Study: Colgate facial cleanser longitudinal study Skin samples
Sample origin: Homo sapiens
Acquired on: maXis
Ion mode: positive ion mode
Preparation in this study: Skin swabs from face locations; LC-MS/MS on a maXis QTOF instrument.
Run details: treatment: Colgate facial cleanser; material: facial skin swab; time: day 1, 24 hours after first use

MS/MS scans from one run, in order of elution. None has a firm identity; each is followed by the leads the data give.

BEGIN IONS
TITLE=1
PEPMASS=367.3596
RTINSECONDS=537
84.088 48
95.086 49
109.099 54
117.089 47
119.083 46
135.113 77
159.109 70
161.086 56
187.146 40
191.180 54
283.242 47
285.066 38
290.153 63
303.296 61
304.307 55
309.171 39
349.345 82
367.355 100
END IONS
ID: Best ion formula, uncertain: C24H47O2+. This scan alone may not settle the call. Some main peaks are unassigned, so the spectrum may be mixed.

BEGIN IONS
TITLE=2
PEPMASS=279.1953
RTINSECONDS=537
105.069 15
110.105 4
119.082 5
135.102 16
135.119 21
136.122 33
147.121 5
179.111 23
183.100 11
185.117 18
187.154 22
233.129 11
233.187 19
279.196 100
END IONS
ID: Best ion formula, uncertain: C17H27O3+. This scan alone may not settle the call.

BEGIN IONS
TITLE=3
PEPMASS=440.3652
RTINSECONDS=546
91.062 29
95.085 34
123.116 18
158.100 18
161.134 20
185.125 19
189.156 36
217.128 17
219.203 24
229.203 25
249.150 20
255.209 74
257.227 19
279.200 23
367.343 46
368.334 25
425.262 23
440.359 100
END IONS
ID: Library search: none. No formula scored well. Low-mass fragments fit 161.134 C12H17+.

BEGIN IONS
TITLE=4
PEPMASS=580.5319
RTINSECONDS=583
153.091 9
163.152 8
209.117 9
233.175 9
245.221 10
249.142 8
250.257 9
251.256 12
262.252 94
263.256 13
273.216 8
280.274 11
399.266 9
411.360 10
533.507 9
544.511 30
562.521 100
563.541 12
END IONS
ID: Ion C36H70NO4+, likely [M+H]+ of C36H69NO4; structure open. Estimated probability 0.85.
Peak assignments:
  m/z 562.521 C36H68NO3+ loss of H2O
  m/z 544.511 C36H66NO2+ loss of 2 H2O
  m/z 262.252 C18H32N+
  m/z 233.175 C12H25O4+
  m/z 209.117 C12H17O3+
  m/z 153.091 C9H13O2+

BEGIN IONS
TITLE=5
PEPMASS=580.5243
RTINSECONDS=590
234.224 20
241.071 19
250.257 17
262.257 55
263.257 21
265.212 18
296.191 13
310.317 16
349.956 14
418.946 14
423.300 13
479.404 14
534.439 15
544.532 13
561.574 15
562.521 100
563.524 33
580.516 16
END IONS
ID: Ion formula C36H70NO4+; adduct and structure open. This scan alone may not settle the call. Some main peaks are unassigned, so the spectrum may be mixed.

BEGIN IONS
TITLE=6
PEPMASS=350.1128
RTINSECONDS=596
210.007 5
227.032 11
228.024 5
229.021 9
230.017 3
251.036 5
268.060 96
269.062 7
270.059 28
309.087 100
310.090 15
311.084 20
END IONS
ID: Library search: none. No formula scored well.
